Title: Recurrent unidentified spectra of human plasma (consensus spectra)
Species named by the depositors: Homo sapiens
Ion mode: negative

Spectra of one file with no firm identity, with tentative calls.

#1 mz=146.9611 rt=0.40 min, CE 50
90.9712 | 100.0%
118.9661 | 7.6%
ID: Reads as inorganic or metal-containing ion.

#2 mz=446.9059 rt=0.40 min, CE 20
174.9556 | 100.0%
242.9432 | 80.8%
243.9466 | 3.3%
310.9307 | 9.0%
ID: Reads as inorganic or metal-containing ion.

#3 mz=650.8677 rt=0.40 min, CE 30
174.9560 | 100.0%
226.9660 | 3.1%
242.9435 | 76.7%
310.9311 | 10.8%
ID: Reads as inorganic or metal-containing ion. A better scan would help confirm this.

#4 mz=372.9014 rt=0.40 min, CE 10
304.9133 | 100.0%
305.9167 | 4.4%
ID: Reads as inorganic or metal-containing ion. A better scan would help confirm this.

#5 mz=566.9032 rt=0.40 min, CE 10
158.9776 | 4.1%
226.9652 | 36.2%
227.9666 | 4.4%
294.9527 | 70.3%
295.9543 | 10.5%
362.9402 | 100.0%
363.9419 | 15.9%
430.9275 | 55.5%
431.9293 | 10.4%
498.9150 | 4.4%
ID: Reads as inorganic or metal-containing ion.

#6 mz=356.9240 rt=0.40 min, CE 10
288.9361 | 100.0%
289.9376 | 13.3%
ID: Reads as inorganic or metal-containing ion. A better scan would help confirm this.

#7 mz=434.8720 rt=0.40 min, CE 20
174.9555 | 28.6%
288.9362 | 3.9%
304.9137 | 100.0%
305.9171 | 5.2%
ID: Reads as inorganic or metal-containing ion. A better scan would help confirm this.

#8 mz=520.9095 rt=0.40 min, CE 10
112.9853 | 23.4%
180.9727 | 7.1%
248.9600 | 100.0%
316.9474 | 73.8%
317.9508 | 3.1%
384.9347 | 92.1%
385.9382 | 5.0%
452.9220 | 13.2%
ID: Reads as inorganic or metal-containing ion.

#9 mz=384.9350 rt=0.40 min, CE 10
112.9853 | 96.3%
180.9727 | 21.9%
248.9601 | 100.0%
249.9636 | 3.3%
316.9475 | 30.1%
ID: Probably not a sample metabolite as such: salt cluster ion, C6O6F9Na2-.

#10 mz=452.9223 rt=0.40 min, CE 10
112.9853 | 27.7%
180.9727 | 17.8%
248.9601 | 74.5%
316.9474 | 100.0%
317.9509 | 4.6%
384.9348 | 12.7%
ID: Reads as inorganic or metal-containing ion.

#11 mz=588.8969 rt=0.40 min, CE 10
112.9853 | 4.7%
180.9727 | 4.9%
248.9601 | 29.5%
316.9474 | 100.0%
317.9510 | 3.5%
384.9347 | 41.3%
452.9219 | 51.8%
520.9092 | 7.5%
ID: Reads as inorganic or metal-containing ion.

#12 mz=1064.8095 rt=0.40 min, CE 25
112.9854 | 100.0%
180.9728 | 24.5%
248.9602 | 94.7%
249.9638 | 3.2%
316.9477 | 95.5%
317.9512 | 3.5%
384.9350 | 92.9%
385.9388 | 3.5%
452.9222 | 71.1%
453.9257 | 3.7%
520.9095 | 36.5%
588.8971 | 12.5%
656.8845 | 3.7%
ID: Probably not a sample metabolite as such: salt cluster ion, C16H12O28F6Na13-.

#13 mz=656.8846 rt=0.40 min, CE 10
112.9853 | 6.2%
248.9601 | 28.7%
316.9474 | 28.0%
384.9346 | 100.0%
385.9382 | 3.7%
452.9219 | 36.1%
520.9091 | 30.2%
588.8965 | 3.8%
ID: Reads as inorganic or metal-containing ion.

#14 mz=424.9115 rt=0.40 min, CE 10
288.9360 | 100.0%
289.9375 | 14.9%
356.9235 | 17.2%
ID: Reads as inorganic or metal-containing ion.

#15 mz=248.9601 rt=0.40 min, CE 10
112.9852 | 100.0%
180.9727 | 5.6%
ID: Probably not a sample metabolite as such: salt cluster ion, C4O4F6Na-.

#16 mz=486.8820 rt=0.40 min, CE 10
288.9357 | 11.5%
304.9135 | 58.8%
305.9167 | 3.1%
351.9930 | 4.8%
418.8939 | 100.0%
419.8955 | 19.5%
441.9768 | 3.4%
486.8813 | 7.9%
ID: Reads as inorganic or metal-containing ion.

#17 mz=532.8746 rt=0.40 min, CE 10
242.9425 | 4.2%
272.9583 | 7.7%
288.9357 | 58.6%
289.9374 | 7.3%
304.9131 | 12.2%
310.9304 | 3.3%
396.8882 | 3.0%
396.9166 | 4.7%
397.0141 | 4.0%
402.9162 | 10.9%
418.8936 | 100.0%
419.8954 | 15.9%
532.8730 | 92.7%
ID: Reads as inorganic or metal-containing ion.

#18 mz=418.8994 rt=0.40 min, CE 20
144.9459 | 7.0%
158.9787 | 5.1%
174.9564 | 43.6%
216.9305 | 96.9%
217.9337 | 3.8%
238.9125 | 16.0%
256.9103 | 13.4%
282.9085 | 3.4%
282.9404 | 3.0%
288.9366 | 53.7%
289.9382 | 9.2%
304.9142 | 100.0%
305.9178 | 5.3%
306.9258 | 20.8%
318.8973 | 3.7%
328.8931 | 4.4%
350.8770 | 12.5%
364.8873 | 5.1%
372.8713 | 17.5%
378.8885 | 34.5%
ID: Reads as inorganic or metal-containing ion.

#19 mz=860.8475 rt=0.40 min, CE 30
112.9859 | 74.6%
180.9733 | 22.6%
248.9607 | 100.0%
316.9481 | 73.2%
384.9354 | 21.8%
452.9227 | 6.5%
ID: Probably not a sample metabolite as such: salt cluster ion, C13H9O22F6Na10-.

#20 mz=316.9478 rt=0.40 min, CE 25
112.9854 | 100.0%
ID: Probably not a sample metabolite as such: salt cluster ion, C5H5O10Na4-.

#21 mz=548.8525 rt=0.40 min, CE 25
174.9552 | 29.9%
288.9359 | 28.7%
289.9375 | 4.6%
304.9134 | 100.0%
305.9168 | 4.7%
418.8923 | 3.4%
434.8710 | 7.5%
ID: Reads as inorganic or metal-containing ion.

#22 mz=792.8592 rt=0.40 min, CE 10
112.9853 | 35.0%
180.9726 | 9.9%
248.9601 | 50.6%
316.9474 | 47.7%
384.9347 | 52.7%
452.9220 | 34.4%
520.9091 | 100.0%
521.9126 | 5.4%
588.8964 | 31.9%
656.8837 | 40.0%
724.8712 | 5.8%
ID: Probably not a sample metabolite as such: salt cluster ion, C12H12O24Na11-.
